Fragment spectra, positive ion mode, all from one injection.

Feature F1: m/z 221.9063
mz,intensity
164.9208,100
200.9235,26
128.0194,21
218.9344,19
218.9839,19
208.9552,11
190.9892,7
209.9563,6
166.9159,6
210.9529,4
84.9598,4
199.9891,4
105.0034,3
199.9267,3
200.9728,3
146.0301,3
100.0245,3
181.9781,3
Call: Reads as inorganic or metal-containing ion. (p = 0.65). RT 22 s.

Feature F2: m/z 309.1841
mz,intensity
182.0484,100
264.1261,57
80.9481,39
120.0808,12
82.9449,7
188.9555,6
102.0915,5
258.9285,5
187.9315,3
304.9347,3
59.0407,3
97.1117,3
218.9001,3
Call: Neutral losses: C2H7N to 264.1261. Small ions: 120.0808 C8H10N+. RT 63 s.

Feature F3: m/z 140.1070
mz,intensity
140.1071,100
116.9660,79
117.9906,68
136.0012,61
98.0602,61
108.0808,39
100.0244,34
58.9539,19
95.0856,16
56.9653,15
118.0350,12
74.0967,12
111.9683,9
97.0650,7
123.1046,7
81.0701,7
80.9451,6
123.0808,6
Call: The ion is C8H14NO+. Some main peaks are unassigned, so the spectrum may be mixed. RT 73 s.

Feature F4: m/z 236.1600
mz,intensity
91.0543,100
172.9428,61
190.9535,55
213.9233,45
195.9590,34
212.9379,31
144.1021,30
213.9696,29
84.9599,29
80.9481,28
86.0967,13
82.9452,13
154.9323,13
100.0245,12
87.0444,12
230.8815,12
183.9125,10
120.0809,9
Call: Small ions: 87.0444 C4H7O2+, 86.0967 C5H12N+. RT 75 s.

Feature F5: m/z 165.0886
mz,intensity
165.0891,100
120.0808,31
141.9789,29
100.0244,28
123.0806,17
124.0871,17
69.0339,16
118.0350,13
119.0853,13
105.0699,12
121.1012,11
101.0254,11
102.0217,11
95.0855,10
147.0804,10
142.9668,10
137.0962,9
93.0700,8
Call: Small ions: 120.0808 C8H10N+, 95.0855 C7H11+, 93.0700 C7H9+, 69.0339 C4H5O+. RT 113 s.

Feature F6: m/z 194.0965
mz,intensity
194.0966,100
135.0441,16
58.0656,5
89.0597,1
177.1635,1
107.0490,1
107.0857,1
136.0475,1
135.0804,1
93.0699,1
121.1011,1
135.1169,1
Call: Small ions: 89.0597 C4H9O2+, 58.0656 C3H8N+. RT 141 s.

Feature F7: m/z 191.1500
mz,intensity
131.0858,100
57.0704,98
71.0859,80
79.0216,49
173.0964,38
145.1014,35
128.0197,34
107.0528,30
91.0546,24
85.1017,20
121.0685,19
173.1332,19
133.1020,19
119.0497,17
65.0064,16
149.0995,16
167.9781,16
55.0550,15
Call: Not annotated. RT 205 s.

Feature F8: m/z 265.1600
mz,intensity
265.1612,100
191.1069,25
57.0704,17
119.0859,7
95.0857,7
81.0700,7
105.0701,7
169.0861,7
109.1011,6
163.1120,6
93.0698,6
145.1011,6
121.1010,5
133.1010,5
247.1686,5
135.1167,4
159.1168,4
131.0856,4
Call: Small ions: 159.1168 C12H15+, 145.1011 C11H13+, 135.1167 C10H15+, 133.1010 C10H13+, 131.0856 C10H11+, 121.1010 C9H13+, 119.0859 C9H11+, 105.0701 C8H9+, 95.0857 C7H11+, 93.0698 C7H9+, 81.0700 C6H9+, 57.0704 C4H9+. RT 224 s.

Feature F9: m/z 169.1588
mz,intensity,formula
59.0497,100,C3H7O+
95.0856,85,C7H11+ (loss of C4H10O)
57.0704,68,C4H9+
69.0702,53,C5H9+
111.1170,39,C8H15+ (loss of C3H6O)
169.1587,37,C11H21O+ precursor
83.0858,37,C6H11+ (loss of C5H10O)
151.1484,34,C11H19+ (loss of H2O)
81.0701,30,C6H9+ (loss of C5H12O)
109.1013,28,C8H13+ (loss of C3H8O)
113.0961,24,C7H13O+ (loss of C4H8)
55.0548,18,C4H7+
123.1170,18,C9H15+ (loss of C2H6O)
113.0600,17,
125.1074,14,
67.0546,12,C5H7+
123.0806,11,
109.0647,11,
Call: Likely formula C11H20O ([M+H]+, ion C11H21O+). (p = 0.83). RT 243 s.
Chance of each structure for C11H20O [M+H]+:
4,8-Dimethylnona-3,7-dien-2-ol, CC(C)=CCCC(C)=CC(C)O (4%)
5,7-dimethylnon-5-en-2-one, CCC(C)C=C(C)CCC(C)=O (4%)
6,8-dimethylnon-5-en-2-one, CC(=O)CCC=C(C)CC(C)C (4%)
5-methyldec-5-en-2-one, CCCCC=C(C)CCC(C)=O (4%)
other (84%)

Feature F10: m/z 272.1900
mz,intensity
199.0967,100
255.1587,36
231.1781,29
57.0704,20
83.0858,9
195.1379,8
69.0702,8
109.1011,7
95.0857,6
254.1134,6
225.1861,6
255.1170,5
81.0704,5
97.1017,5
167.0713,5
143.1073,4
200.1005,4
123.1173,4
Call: Small ions: 109.1011 C8H13+, 95.0857 C7H11+, 83.0858 C6H11+, 81.0704 C6H9+, 69.0702 C5H9+, 57.0704 C4H9+. RT 247 s.

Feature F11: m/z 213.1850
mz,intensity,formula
149.9407,100,
69.0703,92,C5H9+
57.0704,79,C4H9+
83.0858,75,C6H11+
97.1013,74,C7H13+
81.0702,53,C6H9+
177.1637,46,C13H21+ (loss of 2 H2O)
131.9300,44,
95.0855,41,C7H11+
127.0755,40,C7H11O2+ (loss of C6H14)
107.0856,39,C8H11+
121.1014,37,
71.0859,36,C5H11+
55.0547,35,C4H7+
195.1746,34,C13H23O+ (loss of H2O)
109.1013,32,C8H13+
85.0651,28,C5H9O+
125.0962,25,C8H13O+ (loss of C5H12O)
Call: The ion is C13H25O2+. (p = 1.00). RT 255 s.

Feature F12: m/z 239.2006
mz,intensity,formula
239.2012,100,C15H27O2+ precursor
133.0650,69,
57.0704,54,C4H9+
69.0703,53,C5H9+
127.0755,50,C7H11O2+
95.0856,42,C7H11+
109.1014,42,C8H13+
123.1170,41,C9H15+
85.1015,36,C6H13+
89.0599,35,
81.0701,34,C6H9+
85.0285,32,C4H5O2+
99.0442,29,C5H7O2+
83.0857,29,C6H11+
71.0858,24,C5H11+
123.0804,24,C8H11O+
113.0598,22,C6H9O2+
155.1063,21,C9H15O2+ (loss of C6H12)
Call: The ion is C15H27O2+. (p = 1.00). RT 284 s.

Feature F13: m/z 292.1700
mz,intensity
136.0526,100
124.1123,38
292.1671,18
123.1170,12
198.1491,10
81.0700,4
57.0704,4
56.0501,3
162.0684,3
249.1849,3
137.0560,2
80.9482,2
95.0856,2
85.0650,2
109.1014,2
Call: Small ions: 124.1123 C8H14N+, 123.1170 C9H15+. RT 284 s.

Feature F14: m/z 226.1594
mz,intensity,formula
226.1595,100,C16H20N+ precursor
184.0250,24,
161.9701,23,
109.1015,12,C8H13+
69.0703,12,C5H9+
95.0856,12,C7H11+
81.0701,11,C6H9+
117.9802,11,
83.0857,11,C6H11+
57.0704,10,C4H9+
142.9984,9,
123.1162,6,C9H15+
97.1013,4,C7H13+
85.0649,3,
71.0859,3,C5H11+
85.1014,3,C6H13+
90.9767,3,
121.1017,3,C9H13+
Call: Ion formula probably C16H20N+. The call may need more than this one scan. (p = 0.65). RT 292 s.

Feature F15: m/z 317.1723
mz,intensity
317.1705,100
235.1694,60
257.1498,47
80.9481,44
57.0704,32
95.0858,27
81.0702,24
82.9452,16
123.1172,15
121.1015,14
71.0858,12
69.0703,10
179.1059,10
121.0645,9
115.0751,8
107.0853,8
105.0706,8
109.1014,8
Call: Small ions: 123.1172 C9H15+, 121.1015 C9H13+, 109.1014 C8H13+, 107.0853 C8H11+, 105.0706 C8H9+, 95.0858 C7H11+, 81.0702 C6H9+, 71.0858 C5H11+, 69.0703 C5H9+, 57.0704 C4H9+. RT 294 s.

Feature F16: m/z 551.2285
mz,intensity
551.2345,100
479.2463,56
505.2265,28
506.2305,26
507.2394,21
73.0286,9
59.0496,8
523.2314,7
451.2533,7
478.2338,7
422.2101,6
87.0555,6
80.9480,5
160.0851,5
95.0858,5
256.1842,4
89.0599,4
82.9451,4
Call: Neutral losses: CO2 to 507.2394. Small ions: 95.0858 C7H11+, 89.0599 C4H9O2+, 87.0555 C3H7N2O+, 73.0286 C3H5O2+, 59.0496 C3H7O+. RT 313 s.

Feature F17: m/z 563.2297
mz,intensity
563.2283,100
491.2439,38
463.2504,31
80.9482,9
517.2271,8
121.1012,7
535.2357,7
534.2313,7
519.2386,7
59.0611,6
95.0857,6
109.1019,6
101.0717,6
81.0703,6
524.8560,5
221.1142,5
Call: Tentative formulas, best first: C20H39N2O16+ 0.44. Neutral losses: CO to 535.2357, CO2 to 519.2386. Small ions: 121.1012 C9H13+, 109.1019 C8H13+, 101.0717 C4H9N2O+, 95.0857 C7H11+, 81.0703 C6H9+, 59.0611 C2H7N2+. RT 316 s.

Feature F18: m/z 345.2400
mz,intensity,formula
345.2392,100,C20H34NaO3+ precursor
313.2163,37,
81.0700,26,C6H9+
82.9451,26,
80.9482,20,
95.0856,18,C7H11+
121.1012,18,C9H13+
57.0704,10,C4H9+
285.2199,8,C18H30NaO+ (loss of C2H4O2)
109.1016,7,C8H13+
133.1013,7,C10H13+
271.2047,7,
164.9206,6,
93.0703,6,C7H9+
182.0297,6,
165.8548,5,
107.0857,5,C8H11+
97.1013,5,C7H13+
Call: Ion formula probably C20H34NaO3+. This ion alone may not settle the call. (p = 0.88). RT 322 s.

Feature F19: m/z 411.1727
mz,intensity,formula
411.1725,100,C24H28O4P+ precursor
105.0701,27,C8H9+
194.1095,18,C15H14+•
131.0856,14,C10H11+
173.1323,13,C13H17+
263.1800,12,C20H23+
179.0860,11,C14H11+
135.0806,10,C9H11O+
91.0543,9,C7H7+
112.9998,8,CH6O4P+
123.0806,3,C8H11O+
80.9480,3,
79.0547,3,C6H7+
207.1162,3,C16H15+
289.0995,2,C16H18O3P+
57.0704,2,C4H9+
225.1272,2,C16H17O+
181.1009,2,C14H13+
Call: Likely formula C24H27O4P ([M+H]+, ion C24H28O4P+). (p = 0.82). RT 329 s.
Chance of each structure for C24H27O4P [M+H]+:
Trixylyl phosphate, Cc1cc(C)cc(OP(=O)(Oc2ccc(C)cc2C)Oc2cccc(C)c2C)c1 (14%)
tris(2,4-dimethylphenyl) phosphate, Cc1ccc(OP(=O)(Oc2ccc(C)cc2C)Oc2ccc(C)cc2C)c(C)c1 (10%)
tris(3,5-dimethylphenyl) phosphate, Cc1cc(C)cc(OP(=O)(Oc2cc(C)cc(C)c2)Oc2cc(C)cc(C)c2)c1 (8%)
tris(2,3-dimethylphenyl) phosphate, Cc1cccc(OP(=O)(Oc2cccc(C)c2C)Oc2cccc(C)c2C)c1C (5%)
tris(2,5-dimethylphenyl) phosphate, Cc1ccc(C)c(OP(=O)(Oc2cc(C)ccc2C)Oc2cc(C)ccc2C)c1 (4%)
other (59%)

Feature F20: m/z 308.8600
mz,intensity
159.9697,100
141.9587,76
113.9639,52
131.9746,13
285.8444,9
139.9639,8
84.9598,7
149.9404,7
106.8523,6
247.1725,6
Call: Reads as inorganic or metal-containing ion. (p = 0.80). RT 541 s.

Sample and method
Source given for the study: environmental samples
Instrument: Q Exactive
Preparation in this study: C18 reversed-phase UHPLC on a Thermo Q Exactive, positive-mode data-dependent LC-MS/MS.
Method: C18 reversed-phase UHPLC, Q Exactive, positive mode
Project: EMP 500 Metabolomics
MassIVE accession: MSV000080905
